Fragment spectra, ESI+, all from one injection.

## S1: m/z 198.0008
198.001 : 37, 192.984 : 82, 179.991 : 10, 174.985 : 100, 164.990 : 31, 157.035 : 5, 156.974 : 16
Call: Likely calcium adduct ion: CaC5H8N3OS+. tR 32 s.

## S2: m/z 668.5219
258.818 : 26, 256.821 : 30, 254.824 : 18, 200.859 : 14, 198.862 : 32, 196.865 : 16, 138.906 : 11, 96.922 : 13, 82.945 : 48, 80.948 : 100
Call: Likely inorganic or metal-containing ion. tR 36 s.

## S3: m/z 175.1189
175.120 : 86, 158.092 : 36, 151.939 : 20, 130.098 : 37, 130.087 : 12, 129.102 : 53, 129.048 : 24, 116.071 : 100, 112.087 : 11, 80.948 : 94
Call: Best ion formula, uncertain: C6H15N4O2+. This spectrum alone may not be enough to confirm it. tR 37 s.

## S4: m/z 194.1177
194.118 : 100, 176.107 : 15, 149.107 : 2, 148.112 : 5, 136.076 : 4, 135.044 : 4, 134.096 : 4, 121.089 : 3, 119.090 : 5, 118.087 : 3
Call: Ion C11H16NO2+, likely [M+H]+ of C11H15NO2; structure open. tR 38 s.
Annotated peaks: 194.118 = C11H16NO2+ (precursor) | 176.107 = C11H14NO+ (loss of H2O) | 148.112 = C10H14N+ (loss of CH2O2) | 136.076 = C8H10NO+ (loss of C3H6O) | 135.044 = C8H7O2+ (loss of C3H9N) | 134.096 = C9H12N+ (loss of C2H4O2) | 118.087 = C5H12NO2+ (loss of C6H4)

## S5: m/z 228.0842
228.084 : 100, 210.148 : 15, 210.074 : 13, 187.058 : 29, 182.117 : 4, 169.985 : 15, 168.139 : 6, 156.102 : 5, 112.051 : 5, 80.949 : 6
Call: Best ion formula, uncertain: C8H15NNaO5+. This scan alone may not settle the call. tR 43 s.

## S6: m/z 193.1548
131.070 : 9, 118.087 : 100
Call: Best ion formula, uncertain: C8H21N2O3+. Another ion of the same compound would help confirm this. tR 43 s.
Annotated peaks: 118.087 = C5H12NO2+ (loss of C3H9NO)

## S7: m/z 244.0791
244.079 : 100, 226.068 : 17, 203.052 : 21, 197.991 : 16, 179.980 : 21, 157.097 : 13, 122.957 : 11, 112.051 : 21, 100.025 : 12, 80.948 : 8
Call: Best ion formula, uncertain: C8H15NNaO6+. Another ion of the same compound would help confirm this. tR 43 s.

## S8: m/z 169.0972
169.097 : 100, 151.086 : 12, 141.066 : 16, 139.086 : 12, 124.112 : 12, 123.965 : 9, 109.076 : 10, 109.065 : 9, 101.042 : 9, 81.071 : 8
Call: Ion C8H13N2O2+, likely [M+H]+ of C8H12N2O2; structure open. tR 54 s.
Annotated peaks: 169.097 = C8H13N2O2+ (precursor) | 151.086 = C8H11N2O+ (loss of H2O) | 141.066 = C6H9N2O2+ (loss of C2H4) | 139.086 = C7H11N2O+ (loss of CH2O) | 109.076 = C6H9N2+ (loss of C2H4O2) | 109.065 = C7H9O+ (loss of CH4N2O) | 81.071 = C6H9+ (loss of C2H4N2O2)

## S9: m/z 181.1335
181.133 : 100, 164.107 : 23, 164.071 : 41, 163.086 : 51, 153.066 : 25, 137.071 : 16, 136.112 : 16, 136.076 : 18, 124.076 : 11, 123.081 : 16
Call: Best ion formula, uncertain: C10H17N2O+. tR 54 s.
Annotated peaks: 181.133 = C10H17N2O+ (precursor) | 164.107 = C10H14NO+ (loss of NH3) | 137.071 = C7H9N2O+ (loss of C3H8) | 136.112 = C9H14N+ (loss of CH3NO) | 136.076 = C8H10NO+ (loss of C2H7N) | 124.076 = C7H10NO+ (loss of C3H7N) | 123.081 = C8H11O+ (loss of C2H6N2)

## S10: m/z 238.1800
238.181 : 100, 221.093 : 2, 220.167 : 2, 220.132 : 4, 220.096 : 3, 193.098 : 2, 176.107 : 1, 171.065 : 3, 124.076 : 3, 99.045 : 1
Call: Best ion formula, uncertain: C14H24NO2+. tR 74 s.

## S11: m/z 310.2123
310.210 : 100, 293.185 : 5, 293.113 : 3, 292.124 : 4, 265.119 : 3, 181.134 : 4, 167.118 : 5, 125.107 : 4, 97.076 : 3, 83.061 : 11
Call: By mass alone: 167.118 C9H15N2O+, 125.107 C7H13N2+, 97.076 C5H9N2+, 83.061 C4H7N2+. tR 94 s.

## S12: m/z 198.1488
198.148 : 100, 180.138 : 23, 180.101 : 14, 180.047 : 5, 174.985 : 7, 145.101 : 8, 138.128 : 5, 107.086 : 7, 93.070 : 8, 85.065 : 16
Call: Precursor loses H2O to 180.138, C2H4O2 to 138.128, C3H9NO2 to 107.086. By mass alone: 138.128 C9H16N+, 107.086 C8H11+, 93.070 C7H9+, 85.065 C5H9O+. tR 97 s.

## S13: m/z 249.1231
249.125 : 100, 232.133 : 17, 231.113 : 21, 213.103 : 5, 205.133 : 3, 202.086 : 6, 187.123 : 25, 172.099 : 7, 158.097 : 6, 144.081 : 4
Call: Ion C13H17N2O3+, likely [M+H]+ of C13H16N2O3; structure open. tR 102 s.
Annotated peaks: 249.125 = C13H17N2O3+ (precursor) | 231.113 = C13H15N2O2+ (loss of H2O) | 213.103 = C13H13N2O+ (loss of 2 H2O) | 205.133 = C12H17N2O+ (loss of CO2) | 202.086 = C12H12NO2+ (loss of CH5NO) | 187.123 = C12H15N2+ (loss of CH2O3) | 172.099 = C11H12N2+• | 158.097 = C11H12N+ (loss of C2H5NO3) | 144.081 = C10H10N+ (loss of C3H7NO3)

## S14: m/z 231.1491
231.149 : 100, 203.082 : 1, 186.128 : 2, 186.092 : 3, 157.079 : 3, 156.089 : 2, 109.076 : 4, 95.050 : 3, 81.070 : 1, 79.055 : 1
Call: Best ion formula, uncertain: C14H19N2O+. tR 104 s.
Annotated peaks: 231.149 = C14H19N2O+ (precursor) | 186.128 = C13H16N+ (loss of CH3NO) | 186.092 = C12H12NO+ (loss of C2H7N) | 109.076 = C6H9N2+ (loss of C8H10O) | 95.050 = C6H7O+ (loss of C8H12N2) | 81.070 = C6H9+ (loss of C8H10N2O) | 79.055 = C6H7+ (loss of C8H12N2O)

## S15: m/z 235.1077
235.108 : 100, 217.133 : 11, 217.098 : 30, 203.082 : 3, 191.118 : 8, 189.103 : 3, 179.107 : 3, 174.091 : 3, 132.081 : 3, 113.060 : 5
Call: Ion C12H15N2O3+, likely [M+H]+ of C12H14N2O3; structure open. tR 125 s.
Annotated peaks: 235.108 = C12H15N2O3+ (precursor) | 217.098 = C12H13N2O2+ (loss of H2O) | 203.082 = C11H11N2O2+ (loss of CH4O) | 191.118 = C11H15N2O+ (loss of CO2) | 189.103 = C11H13N2O+ (loss of CH2O2) | 179.107 = C11H15O2+ (loss of CN2O) | 174.091 = C11H12NO+ (loss of CH3NO2) | 132.081 = C9H10N+ (loss of C3H5NO3) | 113.060 = C6H9O2+ (loss of C6H6N2O)

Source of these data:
Source given for the study: environmental samples
MS platform: Q Exactive
Study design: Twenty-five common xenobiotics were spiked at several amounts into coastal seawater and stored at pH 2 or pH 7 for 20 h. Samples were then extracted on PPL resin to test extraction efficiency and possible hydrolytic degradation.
This injection: setting: coastal seawater pier; dose: 100 ng; storage ph: 7; material: seawater extracted on PPL resin; time: 20 h; treatment: xenobiotic mix spike
Dataset: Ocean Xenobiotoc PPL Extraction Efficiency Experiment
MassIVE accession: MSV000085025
